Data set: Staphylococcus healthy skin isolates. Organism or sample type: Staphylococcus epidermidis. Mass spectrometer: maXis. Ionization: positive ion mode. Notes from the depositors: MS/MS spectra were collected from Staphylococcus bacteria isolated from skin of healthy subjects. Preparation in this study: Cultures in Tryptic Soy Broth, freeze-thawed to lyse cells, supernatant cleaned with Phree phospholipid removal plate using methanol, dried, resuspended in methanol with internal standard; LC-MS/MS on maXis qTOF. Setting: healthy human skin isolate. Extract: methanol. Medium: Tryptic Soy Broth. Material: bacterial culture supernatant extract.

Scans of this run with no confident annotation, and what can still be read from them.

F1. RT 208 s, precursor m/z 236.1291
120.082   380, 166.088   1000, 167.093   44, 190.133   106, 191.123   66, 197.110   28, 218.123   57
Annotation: Ion formula C13H18NO3+; adduct and structure open. This scan alone may not settle the call. Some main peaks are unassigned, so the spectrum may be mixed.

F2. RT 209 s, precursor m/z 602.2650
116.072   301 = C5H10NO2+, 217.134   631, 229.156   1000 = C11H21N2O3+, 230.116   247, 244.134   268, 245.128   616 = C14H17N2O2+, 246.131   276, 326.211   229, 340.129   273, 360.198   606, 459.201   260, 473.238   240, 487.201   540, 602.262   447 = C29H40N5O7S+ precursor
Annotation: Likely formula C29H39N5O7S ([M+H]+, ion C29H40N5O7S+). Class: Polypeptides. This scan alone may not settle the call. (p = 0.86).
Candidates for C29H39N5O7S [M+H]+, with the chance of each: CSCCC(NC(=O)C1CCC(=O)N1)C(=O)N1CCCC1C(=O)NC(Cc1ccccc1)C(=O)N1CCCC1C(=O)O (in silico) (0.12); none of these (0.88)

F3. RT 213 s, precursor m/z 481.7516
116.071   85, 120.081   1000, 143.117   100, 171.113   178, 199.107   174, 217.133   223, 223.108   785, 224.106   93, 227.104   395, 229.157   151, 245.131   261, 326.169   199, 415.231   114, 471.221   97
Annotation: Small ions: 120.081 C8H10N+, 116.071 C5H10NO2+. Possible markers: 120.081 (phenylalanine immonium). Formula: undetermined. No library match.

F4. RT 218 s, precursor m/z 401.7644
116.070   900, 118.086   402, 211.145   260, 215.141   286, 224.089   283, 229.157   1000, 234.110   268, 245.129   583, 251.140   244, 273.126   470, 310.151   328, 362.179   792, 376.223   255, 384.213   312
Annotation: Small ions: 118.086 C5H12NO2+, 116.070 C5H10NO2+. Formula: undetermined. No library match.

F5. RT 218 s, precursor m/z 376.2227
118.066   13, 174.129   273 = C12H16N+, 175.131   23, 217.134   61 = C13H17N2O+, 218.141   17, 229.159   50 = C16H21O+, 231.150   129 = C14H19N2O+, 232.152   16, 243.165   15, 259.147   124, 260.154   12, 263.139   335 = C14H19N2O3+, 264.143   44, 376.223   1000 = C20H30N3O4+ precursor
Annotation: Best ion formula, uncertain: C20H30N3O4+. (p = 0.88)

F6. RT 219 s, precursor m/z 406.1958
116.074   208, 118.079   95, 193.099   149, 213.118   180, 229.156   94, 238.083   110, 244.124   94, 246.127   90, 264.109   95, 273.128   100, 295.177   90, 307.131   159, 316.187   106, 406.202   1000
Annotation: Formula: undetermined. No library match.

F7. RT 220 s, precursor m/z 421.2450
116.073   46, 151.123   50 = C9H15N2+, 166.087   43 = C9H12NO2+, 169.136   30, 179.117   101 = C10H15N2O+, 207.114   710 = C11H15N2O2+, 208.118   81, 215.140   1000 = C10H19N2O3+, 216.144   118, 229.157   115 = C16H21O+, 230.160   31, 263.117   55 = C12H15N4O3+, 376.189   32, 421.239   54 = C21H33N4O5+ precursor
Annotation: Likely formula C21H32N4O5 ([M+H]+, ion C21H33N4O5+). This scan alone may not settle the call. (p = 0.76)

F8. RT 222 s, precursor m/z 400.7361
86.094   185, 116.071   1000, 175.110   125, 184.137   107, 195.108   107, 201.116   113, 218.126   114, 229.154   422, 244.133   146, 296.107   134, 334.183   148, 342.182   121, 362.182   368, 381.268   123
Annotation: Small ions: 116.071 C5H10NO2+. Formula: undetermined. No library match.

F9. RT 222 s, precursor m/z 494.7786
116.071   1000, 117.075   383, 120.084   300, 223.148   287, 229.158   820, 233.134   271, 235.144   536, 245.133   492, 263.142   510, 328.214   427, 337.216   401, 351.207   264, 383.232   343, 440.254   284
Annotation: Small ions: 116.071 C5H10NO2+. Formula: undetermined. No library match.

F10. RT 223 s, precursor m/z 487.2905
116.072   42 = C5H10NO2+, 188.143   283 = C13H18N+, 189.149   70 = C10H21O3+, 213.157   31 = C11H21N2O2+, 215.140   567 = C10H19N2O3+, 216.143   58, 229.134   163 = C14H17N2O+, 245.164   260 = C15H21N2O+, 257.127   56 = C15H17N2O2+, 273.158   212, 274.161   43, 374.207   235, 375.213   53, 487.290   1000 = C26H39N4O5+ precursor
Annotation: Likely formula C26H38N4O5 ([M+H]+, ion C26H39N4O5+). (p = 0.75)

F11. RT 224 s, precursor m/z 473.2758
174.130   234, 215.139   337 = C10H19N2O3+, 216.141   67, 229.157   48, 231.152   219, 232.155   43, 243.114   42, 259.144   324 = C15H19N2O2+, 260.149   50, 261.118   32 = C9H17N4O5+, 360.191   201, 361.194   54, 471.147   45, 473.276   1000 = C25H37N4O5+ precursor
Annotation: Best ion formula, uncertain: C25H37N4O5+. This scan alone may not settle the call. (p = 0.76)

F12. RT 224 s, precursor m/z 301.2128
112.076   555 = C6H10NO+, 115.095   54, 167.061   73, 175.110   1000 = C12H15O+, 176.117   82, 186.146   72, 186.163   74, 223.186   57, 241.184   78, 255.099   65, 283.203   153 = C15H27N2O3+, 284.203   53, 299.219   113, 301.212   353 = C15H29N2O4+ precursor
Annotation: Best ion formula, uncertain: C15H29N2O4+. This scan alone may not settle the call. (p = 0.82)

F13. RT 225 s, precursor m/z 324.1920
147.033   16, 151.122   15 = C9H15N2+, 167.121   16, 178.071   35, 179.080   24 = C9H11N2O2+, 179.119   359 = C10H15N2O+, 180.116   16, 207.115   143, 208.088   15, 208.113   34 = C15H14N+, 225.110   16 = C12H17O4+, 247.180   16 = C15H23N2O+, 278.116   13, 324.191   1000 = C16H26N3O4+ precursor
Annotation: Likely formula C16H25N3O4 ([M+H]+, ion C16H26N3O4+). (p = 0.74)

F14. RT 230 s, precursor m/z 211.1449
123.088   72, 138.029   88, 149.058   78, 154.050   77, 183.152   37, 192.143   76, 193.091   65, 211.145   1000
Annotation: Ion formula C11H19N2O2+; adduct and structure open. This scan alone may not settle the call.

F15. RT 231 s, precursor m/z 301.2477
84.083   18, 129.102   176 = C6H13N2O+, 130.085   105 = C6H12NO2+, 131.071   20 = C6H11O3+, 147.088   18, 147.112   73 = C6H15N2O2+, 179.066   18, 216.102   18, 239.195   21, 247.110   19, 283.167   19, 283.202   36, 283.240   51 = C16H31N2O2+, 301.248   1000 = C16H33N2O3+ precursor
Annotation: Likely formula C16H32N2O3 ([M+H]+, ion C16H33N2O3+). Class: Carboxylic acids and derivatives. (p = 0.86).
Candidates for C16H32N2O3 [M+H]+, with the chance of each: Lys-C10:0, CCCCCCCCCC(=O)NC(CCCCN)C(=O)O (0.13); none of these (0.87)

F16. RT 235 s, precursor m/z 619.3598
86.098   322, 199.153   324, 229.160   755 = C16H21O+, 244.129   327, 245.117   624, 269.937   365, 289.947   333, 312.229   360, 344.187   1000 = C20H26NO4+, 393.969   542, 433.998   387, 440.250   308, 540.009   458, 558.020   477
Annotation: Best ion formula, uncertain: C30H52N4NaO8+. This ion alone may not settle the call. (p = 0.65)

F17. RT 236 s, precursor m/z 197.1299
169.132   212 = C9H17N2O+, 169.966   25, 170.136   53, 197.128   1000 = C10H17N2O2+ precursor
Annotation: Best ion formula, uncertain: C10H17N2O2+. This scan alone may not settle the call. (p = 0.74)

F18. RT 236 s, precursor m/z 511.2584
148.064   383, 227.118   365 = C14H15N2O+, 229.155   312 = C11H21N2O3+, 245.114   1000 = C10H17N2O5+, 252.144   530 = C10H22NO6+, 255.112   300 = C15H15N2O2+, 268.071   567 = C14H10N3O3+, 283.104   679, 332.163   375, 335.153   726, 360.161   470 = C23H22NO3+, 364.148   280, 459.220   274 = C23H31N4O6+, 508.294   363
Annotation: Likely formula C27H34N4O6 ([M+H]+, ion C27H35N4O6+). This scan alone may not settle the call. (p = 0.82)

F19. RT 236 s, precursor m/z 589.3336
184.077   176 = C12H10NO+, 185.079   93, 199.130   96 = C7H15N6O+, 219.104   171, 229.151   411, 236.138   306 = C12H18N3O2+, 244.132   100 = C15H18NO2+, 245.101   106, 264.130   374 = C8H18N5O5+, 319.148   127, 326.209   1000, 327.182   95, 327.219   163, 347.138   227 = C16H19N4O5+
Annotation: Likely formula C29H44N6O7 ([M+H]+, ion C29H45N6O7+). This scan alone may not settle the call. (p = 0.80)

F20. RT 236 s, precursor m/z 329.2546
114.058   29, 116.067   54, 117.073   24, 158.091   90 = C6H12N3O2+, 159.079   44, 172.143   30 = C8H18N3O+, 174.990   24, 175.121   80, 185.169   60, 226.213   30, 270.202   103, 311.195   121, 312.212   45, 329.256   1000 = C16H33N4O3+ precursor
Annotation: Best ion formula, uncertain: C16H33N4O3+. (p = 0.64).
Candidates for C16H32N4O3 [M+H]+, with the chance of each: C10:0 N-Acyl Arginine, CCCCCCCCCC(=O)NC(CCCNC(=N)N)C(=O)O (in silico) (0.11); none of these (0.89)

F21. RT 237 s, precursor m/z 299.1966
84.042   434 = C4H6NO+, 129.040   234, 129.067   565 = C5H9N2O2+, 130.049   832 = C5H8NO3+, 130.071   291, 131.042   201, 135.118   209 = C10H15+, 147.075   488 = C5H11N2O3+, 148.080   307, 200.161   324, 282.146   197, 282.171   320 = C15H24NO4+, 283.137   201, 299.198   1000 = C15H27N2O4+ precursor
Annotation: Likely formula C15H26N2O4 ([M+H]+, ion C15H27N2O4+). (p = 0.74)

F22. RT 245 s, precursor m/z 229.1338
81.071   6 = C6H9+, 97.045   7, 159.090   39 = C10H11N2+, 169.096   7, 173.107   13 = C11H13N2+, 175.079   10, 185.110   20, 186.111   8, 187.081   8, 201.139   11 = C13H17N2+, 213.096   8, 214.111   131, 215.112   9, 229.134   1000 = C14H17N2O+ precursor
Annotation: Likely formula C14H16N2O ([M+H]+, ion C14H17N2O+). (p = 0.85)

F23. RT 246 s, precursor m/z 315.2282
86.098   58, 98.064   45, 112.073   491, 115.088   46 = C5H11N2O+, 116.071   228 = C5H10NO2+, 129.095   82, 147.114   78 = C6H15N2O2+, 175.108   1000 = C7H15N2O3+, 176.118   189, 255.205   172 = C14H27N2O2+, 274.103   58, 295.189   75, 297.220   214 = C16H29N2O3+, 315.228   773 = C16H31N2O4+ precursor
Annotation: Likely formula C16H30N2O4 ([M+H]+, ion C16H31N2O4+). This scan alone may not settle the call. (p = 0.87).
Candidates for C16H30N2O4 [M+H]+, with the chance of each: CCCCCCCCC(=O)NC(CCCNC(C)=O)C(=O)O (in silico) (0.06); CCCCCCCCC(=O)NCCCC(NC(C)=O)C(=O)O (in silico) (0.04); none of these (0.90)

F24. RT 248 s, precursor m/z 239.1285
83.080   59, 95.086   50 = C7H11+, 99.083   44, 105.013   57, 105.035   91 = C7H5O+, 117.092   172 = C6H13O2+, 118.088   52, 123.043   114 = C7H7O2+, 127.151   23, 163.026   46, 163.075   1000 = C10H11O2+, 164.062   76, 217.006   16, 239.129   69 = C13H19O4+ precursor
Annotation: Likely formula C13H18O4 ([M+H]+, ion C13H19O4+). This scan alone may not settle the call. (p = 0.88).
Candidates for C13H18O4 [M+H]+, with the chance of each: 1-(2-hydroxypropoxy)propan-2-yl benzoate, CC(O)COCC(C)OC(=O)c1ccccc1 (0.29); 3-(3-hydroxypropoxy)propyl benzoate, O=C(OCCCOCCCO)c1ccccc1 (0.10); 2-(2-hydroxypropoxy)propyl benzoate, CC(O)COC(C)COC(=O)c1ccccc1 (0.05); 1-(1-hydroxypropan-2-yloxy)propan-2-yl benzoate, CC(CO)OCC(C)OC(=O)c1ccccc1 (0.05); 2-(1-hydroxypropan-2-yloxy)propyl benzoate, CC(CO)OC(C)COC(=O)c1ccccc1 (0.03); none of these (0.48)

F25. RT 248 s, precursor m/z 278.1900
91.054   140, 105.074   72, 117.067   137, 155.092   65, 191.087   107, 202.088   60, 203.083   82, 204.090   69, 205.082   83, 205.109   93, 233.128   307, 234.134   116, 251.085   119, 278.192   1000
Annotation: Ion formula C20H24N+; adduct and structure open.

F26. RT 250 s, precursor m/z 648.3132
158.065   88, 200.070   79, 206.085   88, 229.157   207, 244.129   400, 251.154   107, 258.136   72 = C13H16N5O+, 295.116   263, 337.205   86, 337.226   76, 438.154   121, 455.270   99, 551.239   72, 648.306   1000 = C31H43N7NaO7+ precursor
Annotation: Likely formula C31H43N7O7 ([M+Na]+, ion C31H43N7NaO7+). This ion alone may not settle the call. (p = 0.81)

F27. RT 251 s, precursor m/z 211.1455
98.062   116 = C5H8NO+, 121.108   41, 127.034   57, 138.127   56 = C9H16N+, 139.072   21, 184.172   58, 194.116   50 = C11H16NO2+, 195.138   43, 211.145   1000 = C11H19N2O2+ precursor
Annotation: Likely formula C11H18N2O2 ([M+H]+, ion C11H19N2O2+). This scan alone may not settle the call. (p = 0.80).
Candidates for C11H18N2O2 [M+H]+, with the chance of each: Cyclo(proline-leucine), CC(C)CC1NC(=O)C2CCCN2C1=O (0.15); none of these (0.85)

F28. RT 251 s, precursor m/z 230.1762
86.099   200, 99.079   76 = C6H11O+, 132.046   89, 132.103   1000 = C6H14NO2+, 133.103   156, 181.086   57, 184.165   116, 185.141   106, 197.020   69, 211.074   86, 212.163   106 = C12H22NO2+, 230.174   516 = C12H24NO3+ precursor
Annotation: Likely formula C12H23NO3 ([M+H]+, ion C12H24NO3+). Class: Carboxylic acids and derivatives. This scan alone may not settle the call. (p = 0.92)

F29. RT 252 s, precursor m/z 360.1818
130.053   236, 165.118   137, 167.076   135, 168.086   153 = C5H14NO5+, 185.088   202, 214.086   193 = C13H12NO2+, 225.144   160, 254.147   216, 258.153   231, 270.150   283 = C17H20NO2+, 282.109   148 = C17H16NO3+, 282.151   238 = C18H20NO2+, 300.138   337, 360.180   1000 = C20H26NO5+ precursor
Annotation: Best ion formula, uncertain: C20H26NO5+. This scan alone may not settle the call. (p = 0.79)
